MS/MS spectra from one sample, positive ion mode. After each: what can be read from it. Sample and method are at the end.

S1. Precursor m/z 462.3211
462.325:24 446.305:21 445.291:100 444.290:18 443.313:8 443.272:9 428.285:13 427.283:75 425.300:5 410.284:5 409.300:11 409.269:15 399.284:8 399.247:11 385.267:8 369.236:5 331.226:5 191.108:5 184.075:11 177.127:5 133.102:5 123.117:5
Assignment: Tentative composition C27H44NO5+. It comes off at 228 s.
Peak assignments: 462.325 C27H44NO5+ (precursor); 445.291 C27H41O5+ loss of NH3; 427.283 C27H39O4+ loss of H2O + NH3; 409.269 C27H37O3+ loss of 2 H2O + NH3; 399.284 C26H39O3+ loss of CH5NO2; 331.226 C21H31O3+ loss of C6H13NO2; 191.108 C12H15O2+; 184.075 C12H10NO+; 177.127 C12H17O+; 133.102 C10H13+

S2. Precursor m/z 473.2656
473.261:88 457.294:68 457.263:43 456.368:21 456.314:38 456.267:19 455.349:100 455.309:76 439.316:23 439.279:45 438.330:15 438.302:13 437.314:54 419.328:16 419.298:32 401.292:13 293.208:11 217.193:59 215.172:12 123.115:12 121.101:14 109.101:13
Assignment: Precursor loses H2S to 439.279. Formula: undetermined. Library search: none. It comes off at 229 s.

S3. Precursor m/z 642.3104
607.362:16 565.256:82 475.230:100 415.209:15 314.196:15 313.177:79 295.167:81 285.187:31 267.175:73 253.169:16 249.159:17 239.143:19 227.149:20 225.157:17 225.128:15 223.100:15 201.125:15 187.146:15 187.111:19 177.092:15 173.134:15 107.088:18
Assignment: Tentative composition C31H48NO13+. It comes off at 230 s.
Peak assignments: 475.230 C26H35O8+ loss of C5H13NO5; 415.209 C24H31O6+; 314.196 C16H28NO5+; 313.177 C20H25O3+; 295.167 C20H23O2+; 285.187 C19H25O2+; 267.175 C19H23O+; 239.143 C17H19O+; 225.128 C16H17O+; 201.125 C14H17O+; 187.146 C14H19+; 187.111 C13H15O+; 177.092 C11H13O2+; 173.134 C13H17+

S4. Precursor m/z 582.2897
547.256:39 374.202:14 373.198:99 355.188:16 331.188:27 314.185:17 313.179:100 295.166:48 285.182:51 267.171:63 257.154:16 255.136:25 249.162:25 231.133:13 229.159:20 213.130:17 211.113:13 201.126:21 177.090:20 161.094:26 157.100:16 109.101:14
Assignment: Tentative composition C29H44NO11+. It comes off at 233 s.
Peak assignments: 547.256 C29H39O10+ loss of H2O + NH3; 373.198 C22H29O5+; 355.188 C22H27O4+; 331.188 C20H27O4+; 313.179 C20H25O3+; 295.166 C20H23O2+; 285.182 C19H25O2+; 267.171 C19H23O+; 257.154 C17H21O2+; 255.136 C17H19O2+; 249.162 C19H21+; 229.159 C16H21O+; 211.113 C15H15O+; 201.126 C14H17O+; 177.090 C11H13O2+; 161.094 C11H13O+; 157.100 C12H13+; 109.101 C8H13+

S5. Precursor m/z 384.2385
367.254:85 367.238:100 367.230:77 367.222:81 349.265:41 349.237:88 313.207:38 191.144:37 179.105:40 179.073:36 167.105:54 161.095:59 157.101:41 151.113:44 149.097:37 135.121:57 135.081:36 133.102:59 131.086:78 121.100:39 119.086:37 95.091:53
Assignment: Tentative composition C20H34NO6+. It comes off at 234 s.
Peak assignments: 191.144 C13H19O+ loss of C7H15NO5; 179.105 C11H15O2+; 167.105 C10H15O2+; 161.095 C11H13O+; 157.101 C12H13+; 149.097 C10H13O+; 135.081 C9H11O+; 133.102 C10H13+; 131.086 C10H11+; 119.086 C9H11+

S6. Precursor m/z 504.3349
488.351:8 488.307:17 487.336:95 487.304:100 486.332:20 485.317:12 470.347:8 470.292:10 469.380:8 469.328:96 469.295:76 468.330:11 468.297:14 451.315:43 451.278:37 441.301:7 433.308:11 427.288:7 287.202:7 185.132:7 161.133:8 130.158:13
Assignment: Precursor loses NH3 to 487.304, H2O + NH3 to 469.295. Fragments with one fitting formula: 130.158 C8H20N+. Formula: undetermined. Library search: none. It comes off at 238 s.

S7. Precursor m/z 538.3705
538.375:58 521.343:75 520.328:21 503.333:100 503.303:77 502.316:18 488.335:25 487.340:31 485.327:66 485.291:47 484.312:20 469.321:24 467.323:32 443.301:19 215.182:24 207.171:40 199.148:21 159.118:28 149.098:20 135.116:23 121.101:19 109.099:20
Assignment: Composition C30H52NO7+; not identified further. A better scan would help confirm this. It comes off at 245 s.
Peak assignments: 538.375 C30H52NO7+ (precursor); 521.343 C30H49O7+ loss of NH3; 503.333 C30H47O6+ loss of H2O + NH3; 488.335 C29H46NO5+ loss of CH6O2; 485.327 C30H45O5+ loss of 2 H2O + NH3; 443.301 C24H43O7+ loss of C6H9N; 215.182 C16H23+; 199.148 C15H19+; 159.118 C12H15+; 149.098 C10H13O+

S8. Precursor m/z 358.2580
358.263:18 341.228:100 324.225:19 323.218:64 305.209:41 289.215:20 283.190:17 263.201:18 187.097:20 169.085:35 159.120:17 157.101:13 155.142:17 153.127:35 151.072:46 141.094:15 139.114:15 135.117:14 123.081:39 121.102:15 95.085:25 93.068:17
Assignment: C19H36NO5+; most likely C19H32O5 as [M+NH4]+. No structure assigned. It comes off at 246 s.
Peak assignments: 341.228 C19H33O5+ loss of NH3; 323.218 C19H31O4+ loss of H2O + NH3; 305.209 C19H29O3+ loss of 2 H2O + NH3; 283.190 C16H27O4+ loss of C3H9NO; 263.201 C17H27O2+ loss of C2H9NO3; 187.097 C9H15O4+ loss of C10H21NO; 169.085 C9H13O3+ loss of C10H23NO2; 157.101 C12H13+; 155.142 C10H19O+; 153.127 C10H17O+; 123.081 C8H11O+; 95.085 C7H11+; 93.068 C7H9+

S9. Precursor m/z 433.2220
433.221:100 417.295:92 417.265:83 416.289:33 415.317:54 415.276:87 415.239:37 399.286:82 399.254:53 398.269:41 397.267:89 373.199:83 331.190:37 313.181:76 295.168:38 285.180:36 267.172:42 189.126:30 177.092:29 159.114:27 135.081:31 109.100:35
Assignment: Tentative composition C24H33O7+. It comes off at 246 s.

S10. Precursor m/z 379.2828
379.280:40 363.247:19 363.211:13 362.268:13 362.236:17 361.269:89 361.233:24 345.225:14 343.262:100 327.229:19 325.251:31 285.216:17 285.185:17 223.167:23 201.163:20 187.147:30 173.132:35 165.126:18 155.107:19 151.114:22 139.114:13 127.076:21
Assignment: Tentative composition C23H39O4+. It comes off at 247 s.
Peak assignments: 379.280 C23H39O4+ (precursor); 361.269 C23H37O3+ loss of H2O; 343.262 C23H35O2+ loss of 2 H2O; 327.229 C22H31O2+ loss of CH8O2; 325.251 C23H33O+ loss of 3 H2O; 223.167 C14H23O2+ loss of C9H16O2; 201.163 C15H21+ loss of C8H18O4; 187.147 C14H19+ loss of C9H20O4; 173.132 C13H17+; 165.126 C11H17O+; 155.107 C9H15O2+; 127.076 C7H11O2+

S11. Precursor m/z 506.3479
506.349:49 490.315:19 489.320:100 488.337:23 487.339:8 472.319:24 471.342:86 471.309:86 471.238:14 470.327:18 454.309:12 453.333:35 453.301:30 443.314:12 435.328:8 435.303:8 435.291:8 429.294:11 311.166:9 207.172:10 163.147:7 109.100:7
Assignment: Precursor loses NH3 to 489.320, H2O to 488.337, H2O + NH3 to 471.309, 2 H2O to 470.327. Formula: undetermined. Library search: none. It comes off at 253 s.

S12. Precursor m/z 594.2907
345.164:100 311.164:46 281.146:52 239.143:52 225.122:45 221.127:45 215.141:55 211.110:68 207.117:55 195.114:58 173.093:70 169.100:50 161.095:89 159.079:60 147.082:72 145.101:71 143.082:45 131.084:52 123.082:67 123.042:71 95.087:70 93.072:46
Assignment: Tentative composition C30H44NO11+. It comes off at 253 s.
Peak assignments: 311.164 C20H23O3+; 239.143 C17H19O+; 215.141 C15H19O+; 211.110 C15H15O+; 207.117 C16H15+; 169.100 C13H13+; 161.095 C11H13O+; 159.079 C11H11O+; 145.101 C11H13+; 131.084 C10H11+; 123.082 C8H11O+; 123.042 C7H7O2+; 95.087 C7H11+

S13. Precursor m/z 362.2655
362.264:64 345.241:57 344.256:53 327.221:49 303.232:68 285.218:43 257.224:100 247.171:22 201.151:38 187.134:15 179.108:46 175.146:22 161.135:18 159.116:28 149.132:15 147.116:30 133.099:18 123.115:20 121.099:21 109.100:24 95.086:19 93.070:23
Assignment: Tentative composition C22H36NO3+. It comes off at 255 s.
Peak assignments: 345.241 C22H33O3+ loss of NH3; 344.256 C22H34NO2+ loss of H2O; 303.232 C20H31O2+ loss of C2H5NO; 285.218 C20H29O+ loss of C2H7NO2; 257.224 C19H29+ loss of C3H7NO3; 247.171 C16H23O2+ loss of C6H13NO; 187.134 C10H19O3+ loss of C12H17N; 179.108 C11H15O2+ loss of C11H21NO; 175.146 C13H19+ loss of C9H17NO3; 159.116 C12H15+; 147.116 C11H15+; 133.099 C10H13+; 109.100 C8H13+; 95.086 C7H11+; 93.070 C7H9+

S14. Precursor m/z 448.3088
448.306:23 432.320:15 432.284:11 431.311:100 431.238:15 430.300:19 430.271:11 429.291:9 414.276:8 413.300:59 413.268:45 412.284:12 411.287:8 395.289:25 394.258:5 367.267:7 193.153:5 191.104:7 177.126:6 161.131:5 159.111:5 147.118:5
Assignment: Precursor loses H2O to 430.300, H2O + NH3 to 413.268, 2 H2O to 412.284. Formula: undetermined. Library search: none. It comes off at 256 s.

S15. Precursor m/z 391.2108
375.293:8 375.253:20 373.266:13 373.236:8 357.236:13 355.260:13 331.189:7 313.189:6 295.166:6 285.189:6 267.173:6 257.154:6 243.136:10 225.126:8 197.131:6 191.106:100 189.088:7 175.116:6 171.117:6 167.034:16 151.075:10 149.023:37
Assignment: Tentative composition C22H31O6+. It comes off at 258 s.
Peak assignments: 331.189 C20H27O4+ loss of C2H4O2; 295.166 C20H23O2+ loss of C2H8O4; 267.173 C19H23O+ loss of C3H8O5; 257.154 C17H21O2+ loss of C5H10O4; 243.136 C16H19O2+ loss of C6H12O4; 225.126 C16H17O+ loss of C6H14O5; 197.131 C15H17+ loss of C7H14O6; 191.106 C12H15O2+; 171.117 C13H15+; 167.034 C8H7O4+; 151.075 C9H11O2+; 149.023 C8H5O3+

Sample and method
Source given for the study: eudicotyledons
Mass spectrometer: Maxis II q-TOF
Preparation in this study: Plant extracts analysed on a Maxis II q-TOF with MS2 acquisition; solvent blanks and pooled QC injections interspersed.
Study: Various plant parts
Tags: Euphorbia, LC-MS
